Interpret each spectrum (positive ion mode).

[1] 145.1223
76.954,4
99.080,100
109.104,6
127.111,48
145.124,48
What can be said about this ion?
C8H17O2+; most likely C8H16O2 as [M+H]+. No structure assigned. (p = 0.86). Eluted at 2.8 min.
Annotated peaks: 145.124 = precursor | 127.111 = C8H15O+ (H2O lost) | 99.080 = C6H11O+ (C2H6O lost)

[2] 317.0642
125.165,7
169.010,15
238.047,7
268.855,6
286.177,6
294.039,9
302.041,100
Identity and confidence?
Ion formula probably C16H13O7+. Likely class: Flavonoids. (p = 0.71). Eluted at 3.6 min.

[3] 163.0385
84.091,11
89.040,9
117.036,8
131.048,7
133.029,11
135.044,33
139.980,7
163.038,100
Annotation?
C9H7O3+; most likely C9H6O3 as [M+H]+. No structure assigned. (p = 0.87). Eluted at 3.6 min.
Annotated peaks: 163.038 = precursor | 135.044 = C8H7O2+ (CO lost) | 133.029 = C8H5O2+ (CH2O lost)

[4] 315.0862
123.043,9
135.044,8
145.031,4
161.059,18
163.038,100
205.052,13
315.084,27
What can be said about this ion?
C17H15O6+; most likely C17H14O6 as [M+H]+. No structure assigned. This scan alone may not settle the call. (p = 0.76). Eluted at 3.8 min.
Annotated peaks: 315.084 = precursor | 163.038 = C9H7O3+ | 161.059 = C10H9O2+ | 135.044 = C8H7O2+ | 123.043 = C7H7O2+
Candidates for C17H14O6 [M+H]+, with the chance of each: 3,4-Dihydroxycinnamoyl-(Z)-2-(3,4-dihydroxyphenyl)ethenol, O=C(C=Cc1ccc(O)c(O)c1)OC=Cc1ccc(O)c(O)c1: 0.25 | O=C(C=Cc1ccc(O)c(O)c1)Cc1ccc(O)cc1C(=O)O: 0.05 | O=C(C=Cc1ccc(O)c(O)c1)OC=Cc1cc(O)cc(O)c1: 0.03 | other: 0.67

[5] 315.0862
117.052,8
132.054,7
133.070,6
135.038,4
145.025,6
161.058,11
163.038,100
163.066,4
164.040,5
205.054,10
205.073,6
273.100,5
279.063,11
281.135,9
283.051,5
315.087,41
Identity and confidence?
C17H15O6+; most likely C17H14O6 as [M+H]+. No structure assigned. This scan alone may not settle the call. (p = 0.76). Eluted at 3.8 min.
Annotated peaks: 315.087 = precursor | 279.063 = C17H11O4+ (2 H2O lost) | 163.038 = C9H7O3+
Candidates for C17H14O6 [M+H]+, with the chance of each: 3,4-Dihydroxycinnamoyl-(Z)-2-(3,4-dihydroxyphenyl)ethenol, O=C(C=Cc1ccc(O)c(O)c1)OC=Cc1ccc(O)c(O)c1: 0.25 | O=C(C=Cc1ccc(O)c(O)c1)Cc1ccc(O)cc1C(=O)O: 0.05 | O=C(C=Cc1ccc(O)c(O)c1)OC=Cc1cc(O)cc(O)c1: 0.03 | other: 0.67

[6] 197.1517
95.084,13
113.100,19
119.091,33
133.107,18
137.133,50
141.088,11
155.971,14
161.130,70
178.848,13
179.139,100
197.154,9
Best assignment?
The ion is C12H21O2+. This scan alone may not settle the call. Eluted at 4.1 min.

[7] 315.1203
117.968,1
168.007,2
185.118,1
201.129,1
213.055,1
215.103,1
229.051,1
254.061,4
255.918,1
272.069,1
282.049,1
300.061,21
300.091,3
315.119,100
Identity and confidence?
The ion is C16H20NaO5+. Another ion of the same compound would help confirm this. Eluted at 4.5 min.

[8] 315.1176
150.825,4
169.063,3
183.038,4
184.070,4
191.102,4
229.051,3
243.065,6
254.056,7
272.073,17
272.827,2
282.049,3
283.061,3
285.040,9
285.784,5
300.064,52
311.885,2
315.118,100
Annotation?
Ion formula probably C16H20NaO5+. Another ion of the same compound would help confirm this. Eluted at 4.5 min.

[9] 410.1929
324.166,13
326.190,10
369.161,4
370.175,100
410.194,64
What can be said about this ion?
Ion formula probably C22H29NNaO5+. Another ion of the same compound would help confirm this. (p = 0.72). Eluted at 4.7 min.

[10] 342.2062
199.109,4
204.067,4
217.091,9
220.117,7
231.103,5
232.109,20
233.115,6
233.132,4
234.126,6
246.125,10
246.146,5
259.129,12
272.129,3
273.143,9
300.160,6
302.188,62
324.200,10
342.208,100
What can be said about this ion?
Ion formula probably C21H28NO3+. (p = 0.80). Eluted at 4.7 min.
Annotated peaks: 342.208 = precursor | 300.160 = C18H22NO3+ (C3H6 lost) | 272.129 = C16H18NO3+ (C5H10 lost) | 233.132 = C18H17+ | 231.103 = C14H15O3+ | 204.067 = C11H10NO3+

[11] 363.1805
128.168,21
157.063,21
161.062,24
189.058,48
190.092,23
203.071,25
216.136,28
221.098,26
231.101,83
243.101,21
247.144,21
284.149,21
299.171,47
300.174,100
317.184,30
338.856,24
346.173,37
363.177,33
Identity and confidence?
The ion is C20H27O6+. This scan alone may not settle the call. Much of the strong signal is not assigned to this ion. Eluted at 4.7 min.

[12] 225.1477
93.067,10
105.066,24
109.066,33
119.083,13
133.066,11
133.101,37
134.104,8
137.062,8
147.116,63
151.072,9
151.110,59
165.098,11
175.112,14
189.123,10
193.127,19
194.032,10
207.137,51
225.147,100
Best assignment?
C13H21O3+; most likely C13H20O3 as [M+H]+. No structure assigned. This scan alone may not settle the call. (p = 0.87). Eluted at 4.7 min.
Annotated peaks: 225.147 = precursor | 207.137 = C13H19O2+ (H2O lost) | 175.112 = C12H15O+ (CH6O2 lost) | 151.110 = C10H15O+ (C3H6O2 lost) | 147.116 = C11H15+ (C2H6O3 lost) | 133.101 = C10H13+ (C3H8O3 lost) | 109.066 = C7H9O+

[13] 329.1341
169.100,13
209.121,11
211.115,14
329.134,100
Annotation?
The ion is C17H22NaO5+. Another ion of the same compound would help confirm this. Eluted at 4.8 min.

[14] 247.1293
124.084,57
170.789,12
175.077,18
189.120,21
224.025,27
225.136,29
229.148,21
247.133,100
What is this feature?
The ion is C13H20NaO3+. Another ion of the same compound would help confirm this. Much of the strong signal is not assigned to this ion. Eluted at 4.8 min.

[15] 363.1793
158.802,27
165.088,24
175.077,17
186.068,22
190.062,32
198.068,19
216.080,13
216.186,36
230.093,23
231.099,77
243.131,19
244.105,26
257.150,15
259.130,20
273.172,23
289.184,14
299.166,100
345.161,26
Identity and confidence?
Ion formula probably C20H27O6+. (p = 0.61). Eluted at 4.8 min.
Annotated peaks: 299.166 = C19H23O3+ (CH2O2 + H2O lost) | 231.099 = C14H15O3+ | 175.077 = C11H11O2+

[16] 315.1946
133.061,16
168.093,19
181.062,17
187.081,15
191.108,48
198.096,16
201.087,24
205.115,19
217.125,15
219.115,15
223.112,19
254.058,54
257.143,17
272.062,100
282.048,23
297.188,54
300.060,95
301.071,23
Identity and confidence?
Ion formula probably C20H27O3+. Eluted at 4.8 min.

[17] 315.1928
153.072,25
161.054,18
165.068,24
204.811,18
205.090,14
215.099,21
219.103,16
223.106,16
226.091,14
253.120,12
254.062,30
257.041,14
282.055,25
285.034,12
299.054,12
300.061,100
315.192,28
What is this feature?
The ion is C20H27O3+. This scan alone may not settle the call. Much of the strong signal is not assigned to this ion. Eluted at 4.8 min.

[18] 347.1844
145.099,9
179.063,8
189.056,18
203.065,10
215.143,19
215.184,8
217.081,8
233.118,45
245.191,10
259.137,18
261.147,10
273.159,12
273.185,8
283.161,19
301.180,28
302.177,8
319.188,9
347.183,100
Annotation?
Ion formula probably C20H27O5+. (p = 0.82). Eluted at 5.0 min.
Annotated peaks: 347.183 = precursor | 319.188 = C19H27O4+ (CO lost) | 301.180 = C19H25O3+ (CH2O2 lost) | 273.185 = C18H25O2+ (C2H2O3 lost) | 261.147 = C16H21O3+ (C4H6O2 lost) | 245.191 = C17H25O+ | 233.118 = C14H17O3+ | 215.143 = C15H19O+

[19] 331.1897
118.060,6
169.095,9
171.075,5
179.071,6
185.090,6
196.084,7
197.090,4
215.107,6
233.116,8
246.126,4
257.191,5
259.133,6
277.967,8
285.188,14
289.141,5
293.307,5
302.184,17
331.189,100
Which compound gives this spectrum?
C20H27O4+; most likely C20H26O4 as [M+H]+. No structure assigned. Eluted at 5.3 min.

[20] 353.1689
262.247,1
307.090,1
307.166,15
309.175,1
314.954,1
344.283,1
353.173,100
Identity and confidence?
Ion formula probably C20H26NaO4+. This scan alone may not settle the call. (p = 0.63). Eluted at 5.4 min.
Annotated peaks: 353.173 = precursor | 307.166 = C19H24NaO2+ (CH2O2 lost)

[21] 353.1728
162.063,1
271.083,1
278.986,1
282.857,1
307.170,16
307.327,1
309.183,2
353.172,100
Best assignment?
Ion formula probably C20H26NaO4+. This scan alone may not settle the call. Eluted at 5.4 min.

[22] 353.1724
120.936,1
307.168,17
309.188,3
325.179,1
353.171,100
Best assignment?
Ion formula probably C20H26NaO4+. (p = 0.52). Eluted at 5.5 min.
Annotated peaks: 353.171 = precursor | 325.179 = C19H26NaO3+ (CO lost) | 307.168 = C19H24NaO2+ (CH2O2 lost)

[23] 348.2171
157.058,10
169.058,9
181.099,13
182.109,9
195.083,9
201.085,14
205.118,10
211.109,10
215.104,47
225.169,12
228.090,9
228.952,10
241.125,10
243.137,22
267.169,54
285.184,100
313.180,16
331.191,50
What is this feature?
The ion is C20H30NO4+. Much of the strong signal is not assigned to this ion. Eluted at 5.5 min.

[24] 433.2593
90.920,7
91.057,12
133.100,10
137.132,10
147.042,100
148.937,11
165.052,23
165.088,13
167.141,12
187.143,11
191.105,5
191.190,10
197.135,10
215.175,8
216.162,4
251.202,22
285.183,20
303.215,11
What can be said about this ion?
Ion formula probably C25H37O6+. This scan alone may not settle the call. Much of the strong signal is not assigned to this ion. Eluted at 5.5 min.

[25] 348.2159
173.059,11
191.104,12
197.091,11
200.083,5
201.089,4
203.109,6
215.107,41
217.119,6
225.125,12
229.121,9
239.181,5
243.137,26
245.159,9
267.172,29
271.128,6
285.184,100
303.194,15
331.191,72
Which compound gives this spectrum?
Likely Carnosol, CC(C)c1cc2c(c(O)c1O)C13CCCC(C)(C)C1CC2OC3=O or a close isomer (C20H26O4, [M+NH4]+). (p = 0.80). Eluted at 5.5 min.
Annotated peaks: 331.191 = C20H27O4+ (NH3 lost) | 303.194 = C19H27O3+ (CH3NO lost) | 285.184 = C19H25O2+ (CH5NO2 lost) | 267.172 = C19H23O+ (CH7NO3 lost) | 243.137 = C16H19O2+ | 239.181 = C18H23+ | 229.121 = C15H17O2+ | 215.107 = C14H15O2+ | 201.089 = C13H13O2+ | 173.059 = C11H9O2+
Candidates for C20H26O4 [M+NH4]+, with the chance of each: Carnosol, CC(C)c1cc2c(c(O)c1O)C13CCCC(C)(C)C1CC2OC3=O: 0.49 | CC(C)c1cc(O)c2c(c1O)C1CC3C(C)(C)CCCC23C(=O)O1: 0.12 | CC(C)c1c(O)cc2c(c1O)C1CC3C(C)(C)CCCC23C(=O)O1: 0.05 | other: 0.34

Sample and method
Organism or sample type: Rosmarinus officinalis
Instrument: Maxis II qTOF
Study design: 3D molecular cartography of a rosemary plant, mapping metabolite distribution across plant zones and organs (leaf, stem, flower). Samples were taken from numbered zones of one plant, with solvent blanks included.
Sample metadata: material: leaf; method: Maxis II qTOF; setting: plant zone 2
Data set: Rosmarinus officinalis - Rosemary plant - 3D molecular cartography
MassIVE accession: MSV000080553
